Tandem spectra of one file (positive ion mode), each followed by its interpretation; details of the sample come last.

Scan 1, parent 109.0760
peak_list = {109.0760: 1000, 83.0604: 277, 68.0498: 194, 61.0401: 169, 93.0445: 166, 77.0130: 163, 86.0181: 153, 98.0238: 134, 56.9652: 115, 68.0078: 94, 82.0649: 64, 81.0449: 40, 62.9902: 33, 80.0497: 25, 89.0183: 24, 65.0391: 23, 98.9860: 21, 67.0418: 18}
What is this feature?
The ion is C6H9N2+. Retention 0.2 min.

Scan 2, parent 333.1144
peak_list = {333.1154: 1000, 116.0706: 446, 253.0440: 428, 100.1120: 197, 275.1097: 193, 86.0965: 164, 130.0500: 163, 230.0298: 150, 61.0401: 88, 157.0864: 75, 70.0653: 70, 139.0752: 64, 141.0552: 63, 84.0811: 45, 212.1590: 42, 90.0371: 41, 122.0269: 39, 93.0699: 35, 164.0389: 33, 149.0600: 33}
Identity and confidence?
By mass alone: 157.0864 C8H13O3+, 141.0552 C7H9O3+, 130.0500 C5H8NO3+, 116.0706 C5H10NO2+, 100.1120 C6H14N+, 93.0699 C7H9+, 86.0965 C5H12N+, 84.0811 C5H10N+, 70.0653 C4H8N+. Often a marker: 86.0965 (leucine or isoleucine immonium), 70.0653 (proline immonium); isomers are possible. Retention 1.8 min.

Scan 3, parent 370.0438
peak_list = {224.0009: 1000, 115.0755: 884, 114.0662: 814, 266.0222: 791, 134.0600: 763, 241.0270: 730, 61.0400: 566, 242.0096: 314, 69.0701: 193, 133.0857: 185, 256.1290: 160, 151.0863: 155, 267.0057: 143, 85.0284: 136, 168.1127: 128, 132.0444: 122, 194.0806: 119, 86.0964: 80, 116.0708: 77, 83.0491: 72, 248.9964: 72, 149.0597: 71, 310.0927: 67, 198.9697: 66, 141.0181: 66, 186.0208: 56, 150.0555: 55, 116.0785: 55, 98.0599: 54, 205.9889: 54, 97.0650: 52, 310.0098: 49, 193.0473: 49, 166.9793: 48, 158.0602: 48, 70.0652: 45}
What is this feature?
By mass alone: 168.1127 C8H14N3O+, 116.0708 C5H10NO2+, 115.0755 C6H11O2+, 114.0662 C4H8N3O+, 98.0599 C5H8NO+, 97.0650 C6H9O+, 86.0964 C5H12N+, 85.0284 C4H5O2+, 83.0491 C5H7O+, 69.0701 C5H9+. Retention 0.8 min.

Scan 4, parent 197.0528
peak_list = {121.0396: (1000, "C6H5N2O+ (loss of H5NaO3)"), 110.0712: 117, 122.0431: 110, 136.0368: (101, "C5H7NNaO2+ (loss of CH3NO2)"), 152.0819: 61, 83.0217: 60, 156.0768: 47, 93.0447: (45, "C5H5N2+"), 76.0759: (44, "C3H10NO+")}
Best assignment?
Tentative composition C6H10N2NaO4+. Another ion of the same compound would help confirm this. Retention 0.3 min.

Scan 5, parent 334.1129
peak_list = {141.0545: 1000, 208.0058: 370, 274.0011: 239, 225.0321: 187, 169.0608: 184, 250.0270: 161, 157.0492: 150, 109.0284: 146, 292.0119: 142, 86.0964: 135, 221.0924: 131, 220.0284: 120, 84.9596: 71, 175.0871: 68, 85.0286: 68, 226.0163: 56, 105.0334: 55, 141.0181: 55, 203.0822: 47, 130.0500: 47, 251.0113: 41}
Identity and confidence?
Tentative composition C13H20NO9+. Some main peaks are unassigned, so the spectrum may be mixed. Retention 1.3 min.

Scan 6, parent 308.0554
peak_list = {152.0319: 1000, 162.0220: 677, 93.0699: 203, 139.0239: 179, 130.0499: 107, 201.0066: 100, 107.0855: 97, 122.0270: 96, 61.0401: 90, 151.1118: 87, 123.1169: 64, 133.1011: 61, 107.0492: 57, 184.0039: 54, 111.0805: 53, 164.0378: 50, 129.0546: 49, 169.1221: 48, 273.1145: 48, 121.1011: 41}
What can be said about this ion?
By mass alone: 130.0499 C5H8NO3+, 107.0855 C8H11+, 107.0492 C7H7O+, 93.0699 C7H9+. Retention 0.6 min.

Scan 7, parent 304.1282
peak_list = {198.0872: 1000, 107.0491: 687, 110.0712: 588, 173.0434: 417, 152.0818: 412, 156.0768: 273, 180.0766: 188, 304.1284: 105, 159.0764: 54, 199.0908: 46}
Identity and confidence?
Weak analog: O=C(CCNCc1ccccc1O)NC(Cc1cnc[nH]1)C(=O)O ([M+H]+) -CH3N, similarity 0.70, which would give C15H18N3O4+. Ranked ion formulas (unconfirmed): C15H18N3O4+ (91% of fragment height). By mass alone: 159.0764 C6H11N2O3+, 156.0768 C6H10N3O2+, 152.0818 C7H10N3O+, 110.0712 C5H8N3+, 107.0491 C7H7O+. Often a marker: 110.0712 (histidine immonium); isomers are possible. Retention 0.4 min.

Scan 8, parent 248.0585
peak_list = {162.0219: (1000, "C5H8NO3S+ (loss of C4H6O2)"), 130.0498: (197, "C5H8NO3+"), 84.0445: (117, "C4H6NO+"), 120.9953: (86, "C3H5O3S+"), 86.0965: (84, "C5H12N+"), 72.0810: (75, "C4H10N+"), 116.0164: (74, "C4H6NOS+"), 122.0270: (72, "C3H8NO2S+"), 201.1232: 61, 118.0862: (41, "C5H12NO2+")}
Annotation?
C9H14NO5S+; most likely C9H13NO5S as [M+H]+. No structure assigned. Retention 0.5 min.

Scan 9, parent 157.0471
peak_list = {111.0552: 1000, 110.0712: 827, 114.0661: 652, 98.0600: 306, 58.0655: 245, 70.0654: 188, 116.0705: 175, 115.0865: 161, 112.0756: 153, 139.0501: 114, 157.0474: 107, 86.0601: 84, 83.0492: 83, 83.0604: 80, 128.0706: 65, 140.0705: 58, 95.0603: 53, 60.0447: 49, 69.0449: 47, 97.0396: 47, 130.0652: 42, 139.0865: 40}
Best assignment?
By mass alone: 111.0552 C5H7N2O+, 83.0604 C4H7N2+. Retention 0.4 min.

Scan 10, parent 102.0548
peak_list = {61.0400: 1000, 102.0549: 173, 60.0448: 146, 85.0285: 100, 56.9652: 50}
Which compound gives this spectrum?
C4H8NO2+; most likely C4H7NO2 as [M+H]+. No structure assigned. Some main peaks are unassigned, so the spectrum may be mixed. Retention 1.8 min.

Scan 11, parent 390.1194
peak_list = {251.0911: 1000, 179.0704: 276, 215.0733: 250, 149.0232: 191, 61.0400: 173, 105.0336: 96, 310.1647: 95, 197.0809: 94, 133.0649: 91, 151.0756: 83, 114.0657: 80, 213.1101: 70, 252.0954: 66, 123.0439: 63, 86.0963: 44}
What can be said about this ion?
C20H16N5O4+; most likely C20H15N5O4 as [M+H]+. No structure assigned. Retention 1.3 min.

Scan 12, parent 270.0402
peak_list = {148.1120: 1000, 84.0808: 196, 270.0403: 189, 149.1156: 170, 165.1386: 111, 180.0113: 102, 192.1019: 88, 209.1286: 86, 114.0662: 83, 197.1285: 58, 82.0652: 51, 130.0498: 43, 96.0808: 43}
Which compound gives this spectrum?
The ion is C9H13NNaO5S+. Another ion of the same compound would help confirm this. Some main peaks are unassigned, so the spectrum may be mixed. Retention 0.5 min.

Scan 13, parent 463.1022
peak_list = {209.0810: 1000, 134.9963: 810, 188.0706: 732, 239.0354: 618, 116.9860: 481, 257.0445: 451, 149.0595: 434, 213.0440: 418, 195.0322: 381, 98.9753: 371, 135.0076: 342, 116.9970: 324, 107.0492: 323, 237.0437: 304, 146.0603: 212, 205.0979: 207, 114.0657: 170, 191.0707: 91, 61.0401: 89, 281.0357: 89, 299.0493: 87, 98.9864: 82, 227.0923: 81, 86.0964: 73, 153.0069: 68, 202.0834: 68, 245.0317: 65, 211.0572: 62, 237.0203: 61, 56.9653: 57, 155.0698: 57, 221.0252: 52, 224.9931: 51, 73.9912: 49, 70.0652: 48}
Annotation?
By mass alone: 114.0657 C4H8N3O+, 107.0492 C7H7O+, 86.0964 C5H12N+. Retention 1.0 min.

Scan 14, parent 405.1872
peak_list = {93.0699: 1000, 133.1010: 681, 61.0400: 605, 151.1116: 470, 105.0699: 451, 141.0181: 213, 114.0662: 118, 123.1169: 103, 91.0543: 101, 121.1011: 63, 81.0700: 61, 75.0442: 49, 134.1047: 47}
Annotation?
Ranked ion formulas (unconfirmed): C17H29N2O9+ (91% of fragment height); C18H33N2O4S2+ (93% of fragment height). By mass alone: 151.1116 C10H15O+, 133.1010 C10H13+, 123.1169 C9H15+, 121.1011 C9H13+, 114.0662 C4H8N3O+, 105.0699 C8H9+, 93.0699 C7H9+, 91.0543 C7H7+, 81.0700 C6H9+. Retention 1.3 min.

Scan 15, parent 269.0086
peak_list = {189.0521: (1000, "C9H10NaO3+ (loss of SO3)"), 91.0542: (701, "C7H7+"), 88.0393: 609, 206.0810: 429, 171.0416: (307, "C9H8NaO2+ (loss of H2O4S)"), 61.0400: 235, 95.0491: (221, "C6H7O+"), 130.0498: 199, 123.0439: (187, "C7H7O2+"), 160.0752: 132, 106.0500: 107, 105.0333: (105, "C7H5O+"), 132.0545: 104, 84.0445: 99, 140.0703: 78, 84.0809: 71, 188.0711: 66, 134.0962: 64, 136.0757: 61, 152.0376: 60, 99.0441: (57, "C5H7O2+"), 190.0555: 56, 133.0572: 55, 131.0532: 55, 103.0390: (54, "C4H7O3+"), 209.1166: 51}
Which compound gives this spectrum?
C9H10NaO6S+; most likely C9H10O6S as [M+Na]+. No structure assigned. A better scan would help confirm this. Retention 1.5 min.

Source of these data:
Species: Homo sapiens
Mass spectrometer: Q Exactive
Study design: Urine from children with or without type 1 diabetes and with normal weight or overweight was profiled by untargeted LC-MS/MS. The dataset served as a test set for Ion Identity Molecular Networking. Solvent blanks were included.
Sample: material: urine; method: C18 RP-UHPLC, positive mode, Q Exactive; clinical group: type 1 diabetes, overweight
Dataset: IIN - Seed Urine Data
Accession: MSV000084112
